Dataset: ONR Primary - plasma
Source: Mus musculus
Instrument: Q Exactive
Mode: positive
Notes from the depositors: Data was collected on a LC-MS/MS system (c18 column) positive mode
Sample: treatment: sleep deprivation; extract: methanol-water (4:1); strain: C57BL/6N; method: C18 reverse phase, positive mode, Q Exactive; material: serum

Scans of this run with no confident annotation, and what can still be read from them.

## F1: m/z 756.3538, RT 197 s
70.065[259] [C4H8N+] 72.081[72] [C4H10N+] 86.096[218] [C5H12N+] 87.044[75] [C4H7O2+] 89.060[276] [C4H9O2+] 103.039[317] [C4H7O3+] 129.102[72] [C6H13N2O+] 133.086[80] [C6H13O3+] 195.074[71] [C7H12N2NaO3+] 282.106[416] 361.222[174] 407.226[957] 408.230[75] 429.174[76] 432.256[159] 448.254[184] 476.250[143] 494.258[903] 522.253[189] 609.284[457] [C25H42N6NaO10+] 641.328[320] 756.352[999] [precursor]
Likely formula C34H51N7O11 ([M+Na]+, ion C34H51N7NaO11+). Class: Carboxylic acids and derivatives. This ion alone may not settle the call.

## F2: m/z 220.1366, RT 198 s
55.055[233] [C4H7+] 67.055[265] [C5H7+] 79.054[222] [C6H7+] 81.070[282] [C6H9+] 83.086[246] [C6H11+] 93.070[302] [C7H9+] 95.086[359] [C7H11+] 97.101[783] [C7H13+] 105.070[368] [C8H9+] 107.086[345] [C8H11+] 119.086[395] [C9H11+] 125.096[999] [C8H13O+ (C2H9NOS lost)] 131.086[291] 133.102[281] [C10H13+ (H9NO2S lost)] 143.107[316] [C8H15O2+ (C2H7NS lost)] 159.117[513] 161.133[523] 173.133[254] 201.127[240] 203.110[937] [C10H19O2S+ (NH3 lost)] 203.142[263] 220.140[282]
Ion formula probably C10H22NO2S+.

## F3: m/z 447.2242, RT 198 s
86.096[110] [C5H12N+] 130.065[592] [C9H8N+] 132.081[169] [C9H10N+] 132.102[92] [C6H14NO2+] 159.092[999] [C10H11N2+] 170.060[906] [C11H8NO+] 170.096[109] [C12H12N+] 187.087[88] [C11H11N2O+] 197.128[119] [C10H17N2O2+] 216.102[608] [C13H14NO2+] 219.138[72] [C14H19O2+] 225.102[187] [C14H13N2O+] 243.112[67] [C14H15N2O2+] 243.134[182] [C11H19N2O4+] 253.097[105] [C15H13N2O2+] 271.060[475] [C15H11O5+] 271.105[134] [C12H17NO6+•] 272.063[60] 288.134[198] [C15H18N3O3+] 299.102[238] [C16H15N2O4+] 316.129[310] [C16H18N3O4+] 430.197[94] [C22H28N3O6+ (NH3 lost)]
Likely formula C22H30N4O6 ([M+H]+, ion C22H31N4O6+).
Ranked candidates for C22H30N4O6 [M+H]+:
  CC(C)CC(NC(=O)C(CCC(=O)O)NC(=O)C(N)Cc1c[nH]c2ccccc12)C(=O)O 0.13
  CCC(C)C(NC(=O)C(CCC(=O)O)NC(=O)C(N)Cc1c[nH]c2ccccc12)C(=O)O 0.07
  other 0.80
